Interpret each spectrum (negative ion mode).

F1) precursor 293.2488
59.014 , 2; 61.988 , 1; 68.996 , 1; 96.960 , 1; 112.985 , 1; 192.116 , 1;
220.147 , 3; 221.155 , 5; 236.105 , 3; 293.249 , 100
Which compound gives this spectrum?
Tentative composition C19H33O2-. Energy setting: 27.5.

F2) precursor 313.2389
59.014 , 1 C2H3O2-; 113.097 , 1 C7H13O-; 143.107 , 1 C8H15O2-; 169.123 , 9 C10H17O2-; 277.217 , 2 C18H29O2-; 295.228 , 19 C18H31O3-;
311.223 , 2; 313.239 , 100 C18H33O4- precursor
Annotation?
Tentatively the lipid FA 18:1;O2 (C18H34O4, [M-H]-). Energy setting: 27.5.

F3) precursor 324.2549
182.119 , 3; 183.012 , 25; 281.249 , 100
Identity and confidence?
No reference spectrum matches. Ranked ion formulas (unconfirmed): C19H34NO3- 0.59. The first would be C19H35NO3 as [M-H]-. Mass differences fit HNCO to 281.249. Energy setting: 27.5.

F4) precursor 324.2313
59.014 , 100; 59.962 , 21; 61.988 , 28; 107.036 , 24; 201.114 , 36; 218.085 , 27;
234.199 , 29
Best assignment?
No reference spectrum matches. No confident formula. Small ions: 107.036 C4H3N4-, 59.014 C2H3O2-. Energy setting: 27.5.

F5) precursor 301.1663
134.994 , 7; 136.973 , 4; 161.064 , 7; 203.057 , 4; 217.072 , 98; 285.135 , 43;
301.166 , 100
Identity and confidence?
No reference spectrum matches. Ranked ion formulas (unconfirmed): C15H25O6- 0.28; C16H29OS2- 0.10. Energy setting: 27.5.

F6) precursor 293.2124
57.034 , 1 C3H5O-; 96.960 , 15; 97.066 , 1 C6H9O-; 125.097 , 5 C8H13O-; 141.128 , 1 C9H17O-; 149.097 , 2 C10H13O-;
185.118 , 12 C10H17O3-; 197.118 , 2 C11H17O3-; 275.200 , 1; 293.212 , 100 C18H29O3- precursor
Best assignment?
Composition C18H29O3-; not identified further. Energy setting: 27.5.

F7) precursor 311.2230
183.012 , 23; 184.019 , 5; 216.010 , 2; 249.223 , 60 C17H29O-; 267.232 , 3 C17H31O2-; 293.213 , 30 C18H29O3-;
311.223 , 100 C18H31O4- precursor
Annotation?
Probably FA 18:2;O2, C18H32O4, as [M-H]-. Energy setting: 27.5.

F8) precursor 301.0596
78.959 , 56 O3P-; 96.970 , 100 H2O4P-
Annotation?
Likely formula C11H15N2O6P ([M-H]-, ion C11H14N2O6P-). Energy setting: 27.5.

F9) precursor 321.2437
57.035 , 3 C3H5O-; 59.014 , 31 C2H3O2-; 78.959 , 3; 113.097 , 8 C7H13O-; 141.017 , 10; 195.139 , 2 C12H19O2-;
223.171 , 7 C14H23O2-; 263.201 , 15 C17H27O2-; 303.234 , 21; 321.244 , 100 C20H33O3- precursor
Annotation?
Likely formula C20H34O3 ([M-H]-, ion C20H33O3-). Energy setting: 27.5.

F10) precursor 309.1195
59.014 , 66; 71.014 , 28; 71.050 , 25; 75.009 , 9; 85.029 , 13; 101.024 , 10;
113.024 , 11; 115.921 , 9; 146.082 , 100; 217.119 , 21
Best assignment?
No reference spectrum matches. Ranked ion formulas (unconfirmed): C13H17N4O5- 0.09. Small ions: 146.082 C6H12NO3-, 113.024 C5H5O3-, 101.024 C4H5O3-, 85.029 C4H5O2-, 75.009 C2H3O3-, 71.050 C4H7O-, 71.014 C3H3O2-, 59.014 C2H3O2-. Energy setting: 27.5.

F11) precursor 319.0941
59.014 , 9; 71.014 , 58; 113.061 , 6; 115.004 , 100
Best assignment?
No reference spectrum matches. Ranked ion formulas (unconfirmed): C15H15N2O6- 0.48. Small ions: 115.004 C4H3O4-, 113.061 C6H9O2-, 71.014 C3H3O2-, 59.014 C2H3O2-. Energy setting: 27.5.

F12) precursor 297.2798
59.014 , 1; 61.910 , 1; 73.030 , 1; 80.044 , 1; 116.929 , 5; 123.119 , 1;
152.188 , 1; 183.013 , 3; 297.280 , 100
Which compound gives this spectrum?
Likely formula C19H38O2 ([M-H]-, ion C19H37O2-). Energy setting: 27.5.

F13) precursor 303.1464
59.014 , 52 C2H3O2-; 134.037 , 50 C8H6O2-•; 149.061 , 42 C9H9O2-; 161.024 , 13 C9H5O3-; 176.035 , 17 C9H6NO3-; 177.043 , 38 C9H7NO3-•;
192.067 , 32 C10H10NO3-; 216.066 , 20 C12H10NO3-; 288.123 , 13 C14H16N4O3-•; 303.146 , 100 C15H19N4O3- precursor
Best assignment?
Likely formula C15H20N4O3 ([M-H]-, ion C15H19N4O3-). Energy setting: 27.5.
Structure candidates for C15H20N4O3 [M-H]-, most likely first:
COc1ccc(C=CC(=O)NC2CCCN2C(=N)N)cc1O, p=0.15
COc1cc(C=CC(=O)NC2CCCN2C(=N)N)ccc1O (in silico), p=0.05
none of these, p=0.80

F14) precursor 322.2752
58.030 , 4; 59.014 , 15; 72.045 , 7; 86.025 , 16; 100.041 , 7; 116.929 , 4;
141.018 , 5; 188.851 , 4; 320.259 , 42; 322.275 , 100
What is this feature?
Composition C20H36NO2-; not identified further. Energy setting: 27.5.

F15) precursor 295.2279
59.014 , 15 C2H3O2-; 96.960 , 4; 98.956 , 11; 143.071 , 12 C7H11O3-; 171.103 , 13 C9H15O3-; 195.139 , 4 C12H19O2-;
251.060 , 9; 277.217 , 31 C18H29O2-; 279.092 , 9; 295.228 , 100 C18H31O3- precursor
Annotation?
Tentative composition C18H31O3-. The call may need more than this one scan. Energy setting: 27.5.

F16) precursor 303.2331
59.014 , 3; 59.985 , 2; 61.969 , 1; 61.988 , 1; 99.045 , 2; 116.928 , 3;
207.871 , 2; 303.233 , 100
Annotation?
Tentative composition C20H31O2-. Energy setting: 27.5.

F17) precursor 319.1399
57.035 , 11 C3H5O-; 59.014 , 58 C2H3O2-; 71.014 , 27 C3H3O2-; 89.024 , 28 C3H5O3-; 96.960 , 100; 101.024 , 12 C4H5O3-;
119.035 , 11 C4H7O4-; 139.076 , 16 C8H11O2-; 195.139 , 12 C12H19O2-; 239.129 , 18 C13H19O4-
Best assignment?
Likely formula C14H24O8 ([M-H]-, ion C14H23O8-). Energy setting: 27.5.
Structure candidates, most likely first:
O=C1CCC(O)(CCOC2OC(CO)C(O)C(O)C2O)CC1 as [M-H]-, p=0.06
Lentzeoside C, CCC=CC=CCOC1OC(CO)C(O)C(O)C1O as [M+HCOO]-, p=0.05
CCC=CCC(CC(=O)O)OC1OC(CO)C(O)C(O)C1O as [M-H]-, p=0.05
none of these, p=0.84

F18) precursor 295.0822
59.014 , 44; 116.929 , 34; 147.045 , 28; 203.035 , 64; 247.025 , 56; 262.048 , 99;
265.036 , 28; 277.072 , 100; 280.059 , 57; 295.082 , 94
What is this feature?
Tentative composition C15H11N4O3-. Energy setting: 27.5.

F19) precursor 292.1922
156.139 , 100 C9H18NO- (*NC(=O)CCCCCCCC)
Identity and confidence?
Likely Nonivamide, CCCCCCCCC(=O)NCc1ccc(O)c(OC)c1 (C17H27NO3, [M-H]-). Likely class: Phenols. Energy setting: 27.5.
Structure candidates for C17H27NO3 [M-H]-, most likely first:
Nonivamide, CCCCCCCCC(=O)NCc1ccc(O)c(OC)c1, p=0.73
Nordihydrocapsaicin, COc1cc(CNC(=O)CCCCCC(C)C)ccc1O, p=0.16
none of these, p=0.11

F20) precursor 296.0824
107.036 , 8 C4H3N4-; 134.047 , 100 C5H4N5-
Best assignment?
[M-H]- of C11H15N5O3S; best candidate, uncertain: 5'-methylthioadenosine, CSCC1OC(n2cnc3c(N)ncnc32)C(O)C1O. Energy setting: 27.5.
Structure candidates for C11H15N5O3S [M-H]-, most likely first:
5'-methylthioadenosine, CSCC1OC(n2cnc3c(N)ncnc32)C(O)C1O, p=0.52
none of these, p=0.48

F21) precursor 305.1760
59.014 , 14 C2H3O2-; 71.050 , 12 C4H7O-; 79.055 , 19 C6H7-; 97.066 , 21 C6H9O-; 106.042 , 12 C7H6O-•; 123.082 , 8 C8H11O-;
125.097 , 14 C8H13O-; 135.082 , 100 C9H11O-; 249.150 , 49 C15H21O3-; 305.176 , 63 C18H25O4- precursor
What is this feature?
Tentatively the lipid FA 18:5;O2 (C18H26O4, [M-H]-). Energy setting: 27.5.

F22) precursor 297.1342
59.014 , 87 C2H3O2-; 71.014 , 69 C3H3O2-; 73.029 , 23 C3H5O2-; 83.050 , 21 C5H7O-; 85.029 , 30 C4H5O2-; 96.960 , 28;
101.024 , 100 C4H5O3-; 113.024 , 16 C5H5O3-; 163.061 , 64 C6H11O5-; 297.135 , 45 C15H21O6- precursor
What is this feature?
Likely formula C15H22O6 ([M-H]-, ion C15H21O6-). Energy setting: 27.5.
Structure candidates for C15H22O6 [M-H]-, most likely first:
2-[2-(4-methoxyphenyl)ethoxy]-6-methyloxane-3,4,5-triol, COc1ccc(CCOC2OC(C)C(O)C(O)C2O)cc1, p=0.24
none of these, p=0.76

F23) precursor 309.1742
79.957 , 10; 95.952 , 4; 96.960 , 99 HO4S-; 122.976 , 3; 309.174 , 100 C14H29O5S- precursor
What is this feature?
Likely C12-ae1s (tentative), CCCCCCCCCCCCOCCOS(=O)(=O)O or a close isomer (C14H30O5S, [M-H]-). Likely class: Organic sulfuric acids and derivatives. Energy setting: 27.5.
Structure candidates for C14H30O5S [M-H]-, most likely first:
C12-ae1s (tentative), CCCCCCCCCCCCOCCOS(=O)(=O)O, p=0.81
none of these, p=0.19

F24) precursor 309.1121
59.014 , 21 C2H3O2-; 71.014 , 13 C3H3O2-; 71.050 , 20 C4H7O-; 85.030 , 5 C4H5O2-; 87.056 , 7 C3H7N2O-; 99.045 , 7 C5H7O2-;
113.024 , 6 C5H5O3-; 146.082 , 100 C6H12NO3-; 217.119 , 21 C9H17N2O4-; 309.113 , 63 C11H21N2O6S- precursor
What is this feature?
Tentative composition C11H21N2O6S-. Energy setting: 27.5.
Structure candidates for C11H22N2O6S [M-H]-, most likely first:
CC(C)(CO)C(O)C(=O)NCCC(=O)NCCS(=O)O (in silico), p=0.19
none of these, p=0.81

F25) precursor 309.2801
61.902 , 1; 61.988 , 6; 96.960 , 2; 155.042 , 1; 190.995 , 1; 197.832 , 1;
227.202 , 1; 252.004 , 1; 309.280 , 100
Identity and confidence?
Tentative composition C20H37O2-. Energy setting: 27.5.

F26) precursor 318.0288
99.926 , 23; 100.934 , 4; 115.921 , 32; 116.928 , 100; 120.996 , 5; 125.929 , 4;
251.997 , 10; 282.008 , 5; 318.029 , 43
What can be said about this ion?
Likely inorganic or metal-containing ion. Energy setting: 27.5.

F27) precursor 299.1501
59.014 , 100 C2H3O2-
Annotation?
Likely formula C15H24O6 ([M-H]-, ion C15H23O6-). Energy setting: 27.5.

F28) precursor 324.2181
130.087 , 100 C6H12NO2-; 324.218 , 35 C18H30NO4- precursor
Best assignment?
Likely formula C18H31NO4 ([M-H]-, ion C18H30NO4-). Energy setting: 27.5.

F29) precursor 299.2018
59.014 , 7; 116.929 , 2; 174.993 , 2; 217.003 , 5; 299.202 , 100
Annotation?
Likely dehydroabietic acid, CC(C)c1ccc2c(c1)CCC1C(C)(C(=O)O)CCCC21C (C20H28O2, [M-H]-). Energy setting: 27.5.

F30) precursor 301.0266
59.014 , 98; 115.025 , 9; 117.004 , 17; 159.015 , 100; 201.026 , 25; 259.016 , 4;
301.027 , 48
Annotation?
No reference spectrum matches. Ranked ion formulas (unconfirmed): C7H14N2O7PS- 0.23. Small ions: 59.014 C2H3O2-. Energy setting: 27.5.

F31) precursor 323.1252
59.014 , 54 C2H3O2-; 71.014 , 8 C3H3O2-; 89.024 , 7 C3H5O3-; 101.024 , 4; 160.064 , 26 C9H8N2O-•; 161.072 , 87 C9H9N2O-;
175.088 , 56 C10H11N2O-; 189.067 , 100 C10H9N2O2- (*n1c(=O)c(=O)[nH]c2cc(C)c(C)cc21); 203.083 , 34 C11H11N2O2- (*Cn1c(=O)c(=O)[nH]c2cc(C)c(C)cc21); 323.125 , 32 C15H19N2O6- precursor
Identity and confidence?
Likely Quinoxalinedione + 2Methyl +, Cc1cc2[nH]c(=O)c(=O)n(CC(O)C(O)C(O)CO)c2cc1C (C15H20N2O6, [M-H]-). Likely class: Diazanaphthalenes. Energy setting: 27.5.
Structure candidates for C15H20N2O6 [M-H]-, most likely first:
Quinoxalinedione + 2Methyl +, Cc1cc2[nH]c(=O)c(=O)n(CC(O)C(O)C(O)CO)c2cc1C, p=0.83
none of these, p=0.17

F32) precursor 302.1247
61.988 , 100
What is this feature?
Tentative composition C13H20NO7-. Energy setting: 27.5.

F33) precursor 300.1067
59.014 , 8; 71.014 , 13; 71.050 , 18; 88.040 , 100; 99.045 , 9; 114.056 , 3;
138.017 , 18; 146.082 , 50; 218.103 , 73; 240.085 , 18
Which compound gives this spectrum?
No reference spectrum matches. No confident formula. Mass differences fit C2H4O2 to 240.085. Small ions: 146.082 C6H12NO3-, 99.045 C5H7O2-, 88.040 C3H6NO2-, 71.050 C4H7O-, 71.014 C3H3O2-, 59.014 C2H3O2-. Energy setting: 27.5.

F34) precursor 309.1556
59.014 , 100 C2H3O2-; 96.960 , 8; 249.134 , 4
What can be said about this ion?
Likely formula C11H22O6 ([M+CH3COO]-, ion C13H25O8-). Energy setting: 27.5.

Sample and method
Organism listed for the study: Triticum aestivum
MS platform: Q Exactive
Project: Reference metabolome of Triticum aestivum, several tissues, redundant spectra removed
